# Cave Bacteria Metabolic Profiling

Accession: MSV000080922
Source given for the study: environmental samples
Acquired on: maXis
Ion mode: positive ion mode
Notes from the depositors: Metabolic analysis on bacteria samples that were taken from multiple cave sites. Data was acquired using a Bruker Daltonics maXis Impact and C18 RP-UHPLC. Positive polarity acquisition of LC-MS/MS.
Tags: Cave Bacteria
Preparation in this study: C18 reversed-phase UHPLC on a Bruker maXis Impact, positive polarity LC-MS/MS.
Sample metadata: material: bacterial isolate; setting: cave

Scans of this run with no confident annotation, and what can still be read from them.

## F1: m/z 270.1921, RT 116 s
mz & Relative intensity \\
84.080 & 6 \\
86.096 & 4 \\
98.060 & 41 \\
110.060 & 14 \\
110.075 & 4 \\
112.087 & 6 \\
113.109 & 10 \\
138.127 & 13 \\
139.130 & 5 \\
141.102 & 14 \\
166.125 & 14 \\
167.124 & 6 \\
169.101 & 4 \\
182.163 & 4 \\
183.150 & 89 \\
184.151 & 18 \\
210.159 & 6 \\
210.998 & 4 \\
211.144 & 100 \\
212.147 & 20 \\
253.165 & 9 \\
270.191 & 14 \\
Tentatively cyclo(L-Leu-Arg), CC(C)CC1NC(=O)C(CCCNC(=N)N)NC1=O or a related isomer (C12H23N5O2, [M+H]+). Class: Carboxylic acids and derivatives.
Possible structures for C12H23N5O2 [M+H]+ (probability): cyclo(L-Leu-Arg), CC(C)CC1NC(=O)C(CCCNC(=N)N)NC1=O 0.44 | CCC(C)C1NC(=O)C(CCCNC(=N)N)NC1=O (in silico) 0.07 | none of these 0.49

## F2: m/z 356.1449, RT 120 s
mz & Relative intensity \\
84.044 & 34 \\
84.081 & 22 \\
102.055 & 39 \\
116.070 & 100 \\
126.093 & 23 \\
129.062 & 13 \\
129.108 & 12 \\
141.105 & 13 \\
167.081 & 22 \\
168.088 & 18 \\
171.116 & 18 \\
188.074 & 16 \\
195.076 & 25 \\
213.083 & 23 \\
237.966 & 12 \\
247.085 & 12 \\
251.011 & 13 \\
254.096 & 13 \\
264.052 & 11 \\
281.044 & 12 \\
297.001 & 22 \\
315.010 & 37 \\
By mass alone: 116.070 C5H10NO2+, 102.055 C4H8NO2+, 84.081 C5H10N+. Possible markers: 84.081 (lysine or pipecolate immonium). No confident formula. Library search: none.

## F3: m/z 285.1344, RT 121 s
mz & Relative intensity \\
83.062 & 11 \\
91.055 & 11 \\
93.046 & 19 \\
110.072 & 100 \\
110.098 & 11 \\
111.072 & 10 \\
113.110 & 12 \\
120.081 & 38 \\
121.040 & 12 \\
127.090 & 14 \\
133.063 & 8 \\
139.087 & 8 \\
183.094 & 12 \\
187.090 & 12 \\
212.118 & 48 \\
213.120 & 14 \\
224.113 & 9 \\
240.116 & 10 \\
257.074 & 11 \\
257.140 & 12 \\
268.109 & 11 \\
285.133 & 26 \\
Precursor loses NH3 to 268.109, CO to 257.140. The ion is C15H17N4O2+. This scan alone may not settle the call.
Possible structures (probability): CYCLO(-HIS-PHE), O=C1NC(Cc2cnc[nH]2)C(=O)NC1Cc1ccccc1 as [M+H]+ 0.44 | Phe-his, NC(Cc1ccccc1)C(=O)NC(Cc1cnc[nH]1)C(=O)O as [M+H-H2O]+ 0.13 | none of these 0.43

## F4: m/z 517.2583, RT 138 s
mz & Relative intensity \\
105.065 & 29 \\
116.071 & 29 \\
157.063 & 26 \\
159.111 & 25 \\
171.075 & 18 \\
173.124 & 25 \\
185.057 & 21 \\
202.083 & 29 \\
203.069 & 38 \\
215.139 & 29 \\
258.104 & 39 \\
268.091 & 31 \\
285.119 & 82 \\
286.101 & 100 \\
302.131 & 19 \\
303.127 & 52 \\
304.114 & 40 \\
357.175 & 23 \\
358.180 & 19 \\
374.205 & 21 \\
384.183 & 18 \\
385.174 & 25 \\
C21H37N6O9+; most likely C21H36N6O9 as [M+H]+. No structure assigned. This scan alone may not settle the call.

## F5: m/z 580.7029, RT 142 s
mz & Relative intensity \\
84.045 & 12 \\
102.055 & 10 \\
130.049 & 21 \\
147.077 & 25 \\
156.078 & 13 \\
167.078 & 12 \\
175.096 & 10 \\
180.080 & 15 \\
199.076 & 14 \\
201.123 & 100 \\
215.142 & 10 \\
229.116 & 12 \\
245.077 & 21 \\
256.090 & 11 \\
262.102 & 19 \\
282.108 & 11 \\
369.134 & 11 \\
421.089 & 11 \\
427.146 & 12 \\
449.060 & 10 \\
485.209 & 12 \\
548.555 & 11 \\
By mass alone: 102.055 C4H8NO2+, 84.045 C4H6NO+. No confident formula. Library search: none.

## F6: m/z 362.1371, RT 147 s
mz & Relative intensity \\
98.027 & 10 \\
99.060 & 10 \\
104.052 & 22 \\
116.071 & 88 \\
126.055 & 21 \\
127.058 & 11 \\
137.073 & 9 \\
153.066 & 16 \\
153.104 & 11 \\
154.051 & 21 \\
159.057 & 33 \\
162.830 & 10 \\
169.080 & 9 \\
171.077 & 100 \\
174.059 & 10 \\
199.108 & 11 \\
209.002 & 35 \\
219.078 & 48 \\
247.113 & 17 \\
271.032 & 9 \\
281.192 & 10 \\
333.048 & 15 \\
Precursor loses C8H13NO5 to 159.057. By mass alone: 116.071 C5H10NO2+. No confident formula. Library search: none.

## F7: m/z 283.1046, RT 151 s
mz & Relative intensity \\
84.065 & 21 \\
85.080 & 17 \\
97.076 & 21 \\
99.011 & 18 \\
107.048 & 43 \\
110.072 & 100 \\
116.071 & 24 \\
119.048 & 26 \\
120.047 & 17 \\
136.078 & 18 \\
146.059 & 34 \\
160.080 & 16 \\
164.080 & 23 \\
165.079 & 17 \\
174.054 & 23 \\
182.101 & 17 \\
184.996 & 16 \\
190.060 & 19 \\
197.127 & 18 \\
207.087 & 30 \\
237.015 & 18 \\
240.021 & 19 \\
Ion formula probably C14H16N2NaO3+. This ion alone may not settle the call.

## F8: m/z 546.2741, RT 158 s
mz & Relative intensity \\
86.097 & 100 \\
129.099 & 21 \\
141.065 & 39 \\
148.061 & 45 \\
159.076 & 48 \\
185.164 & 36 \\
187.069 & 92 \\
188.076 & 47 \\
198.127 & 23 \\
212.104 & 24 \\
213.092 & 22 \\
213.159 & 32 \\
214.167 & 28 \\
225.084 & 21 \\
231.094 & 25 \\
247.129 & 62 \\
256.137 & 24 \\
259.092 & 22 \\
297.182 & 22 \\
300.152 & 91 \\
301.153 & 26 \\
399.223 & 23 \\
C23H40N5O10+; most likely C23H39N5O10 as [M+H]+. No structure assigned. This scan alone may not settle the call.

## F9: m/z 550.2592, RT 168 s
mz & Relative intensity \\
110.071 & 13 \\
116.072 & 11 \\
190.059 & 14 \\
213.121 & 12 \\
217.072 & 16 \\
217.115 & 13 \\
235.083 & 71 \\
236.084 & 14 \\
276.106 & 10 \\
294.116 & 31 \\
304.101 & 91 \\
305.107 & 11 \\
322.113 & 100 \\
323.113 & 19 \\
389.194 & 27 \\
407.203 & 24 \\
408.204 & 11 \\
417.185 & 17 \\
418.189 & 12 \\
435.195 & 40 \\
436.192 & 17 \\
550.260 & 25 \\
C24H36N7O8+; most likely C24H35N7O8 as [M+H]+. No structure assigned. This scan alone may not settle the call.

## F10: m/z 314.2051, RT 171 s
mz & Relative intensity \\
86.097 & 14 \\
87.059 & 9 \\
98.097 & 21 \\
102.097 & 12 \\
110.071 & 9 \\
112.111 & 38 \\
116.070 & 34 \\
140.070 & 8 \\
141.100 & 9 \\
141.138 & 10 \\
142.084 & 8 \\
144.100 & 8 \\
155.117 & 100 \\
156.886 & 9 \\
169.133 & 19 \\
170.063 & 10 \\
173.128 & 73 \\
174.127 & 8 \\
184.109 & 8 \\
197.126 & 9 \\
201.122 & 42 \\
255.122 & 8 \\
The ion is C15H28N3O4+. This scan alone may not settle the call.

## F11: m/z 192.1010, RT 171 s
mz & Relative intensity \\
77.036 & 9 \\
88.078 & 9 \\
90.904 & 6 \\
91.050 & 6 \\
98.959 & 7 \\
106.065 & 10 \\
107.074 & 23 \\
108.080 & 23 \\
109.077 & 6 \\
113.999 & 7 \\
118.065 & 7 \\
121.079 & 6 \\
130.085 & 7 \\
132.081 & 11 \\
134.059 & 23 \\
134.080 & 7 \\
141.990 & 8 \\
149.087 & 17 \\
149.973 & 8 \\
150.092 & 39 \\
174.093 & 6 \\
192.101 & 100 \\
Precursor loses C2H2O to 150.092, C2H4O2 to 132.081. The ion is C11H14NO2+.

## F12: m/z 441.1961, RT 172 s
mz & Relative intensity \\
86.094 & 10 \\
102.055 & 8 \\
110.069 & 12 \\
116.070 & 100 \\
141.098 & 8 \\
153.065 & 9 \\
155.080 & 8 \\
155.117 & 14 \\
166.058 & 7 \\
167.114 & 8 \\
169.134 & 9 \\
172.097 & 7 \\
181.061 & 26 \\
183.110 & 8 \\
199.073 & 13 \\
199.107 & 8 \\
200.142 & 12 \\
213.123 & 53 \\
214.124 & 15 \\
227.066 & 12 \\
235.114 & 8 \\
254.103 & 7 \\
By mass alone: 116.070 C5H10NO2+, 102.055 C4H8NO2+. No confident formula. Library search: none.

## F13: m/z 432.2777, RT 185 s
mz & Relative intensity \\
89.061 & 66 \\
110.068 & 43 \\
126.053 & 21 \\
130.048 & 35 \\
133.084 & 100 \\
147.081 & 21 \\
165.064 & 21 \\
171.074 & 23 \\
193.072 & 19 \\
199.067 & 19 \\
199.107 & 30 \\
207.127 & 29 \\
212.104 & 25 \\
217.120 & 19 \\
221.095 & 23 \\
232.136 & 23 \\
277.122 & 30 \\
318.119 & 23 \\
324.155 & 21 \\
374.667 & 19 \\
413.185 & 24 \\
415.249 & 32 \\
Precursor loses NH3 to 415.249. The ion is C18H42NO10+. This scan alone may not settle the call.

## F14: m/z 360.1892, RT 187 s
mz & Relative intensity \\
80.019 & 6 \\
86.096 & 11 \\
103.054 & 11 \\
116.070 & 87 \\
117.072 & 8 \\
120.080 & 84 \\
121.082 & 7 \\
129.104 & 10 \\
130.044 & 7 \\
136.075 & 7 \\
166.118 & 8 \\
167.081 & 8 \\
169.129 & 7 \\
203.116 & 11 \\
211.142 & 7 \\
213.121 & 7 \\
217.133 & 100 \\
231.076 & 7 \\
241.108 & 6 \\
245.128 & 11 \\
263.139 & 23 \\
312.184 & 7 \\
Tentatively Pro-Phe-Pro, O=C(NC(Cc1ccccc1)C(=O)N1CCCC1C(=O)O)C1CCCN1 or a related isomer (C19H25N3O4, [M+H]+).
Possible structures for C19H25N3O4 [M+H]+ (probability): Pro-Phe-Pro, O=C(NC(Cc1ccccc1)C(=O)N1CCCC1C(=O)O)C1CCCN1 0.53 | Phe-Pro-Pro, NC(Cc1ccccc1)C(=O)N1CCCC1C(=O)N1CCCC1C(=O)O 0.08 | none of these 0.39

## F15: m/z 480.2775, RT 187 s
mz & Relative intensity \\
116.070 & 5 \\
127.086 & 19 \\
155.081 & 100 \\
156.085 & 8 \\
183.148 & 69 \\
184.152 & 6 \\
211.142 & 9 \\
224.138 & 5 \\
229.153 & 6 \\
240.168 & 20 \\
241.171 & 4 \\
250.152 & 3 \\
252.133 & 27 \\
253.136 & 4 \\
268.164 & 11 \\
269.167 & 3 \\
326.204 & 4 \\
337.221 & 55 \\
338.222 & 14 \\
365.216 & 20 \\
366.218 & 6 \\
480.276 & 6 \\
Tentatively CCC(C)C(NC(=O)C1CCCN1C(=O)CNC(=O)C1CCCN1)C(=O)N1CCCC1C(=O)O or a related isomer (C23H37N5O6, [M+H]+).
Possible structures for C23H37N5O6 [M+H]+ (probability): CCC(C)C(NC(=O)C1CCCN1C(=O)CNC(=O)C1CCCN1)C(=O)N1CCCC1C(=O)O 0.56 | CC(C)CC(NC(=O)C1CCCN1C(=O)CNC(=O)C1CCCN1)C(=O)N1CCCC1C(=O)O (in silico) 0.03 | none of these 0.41
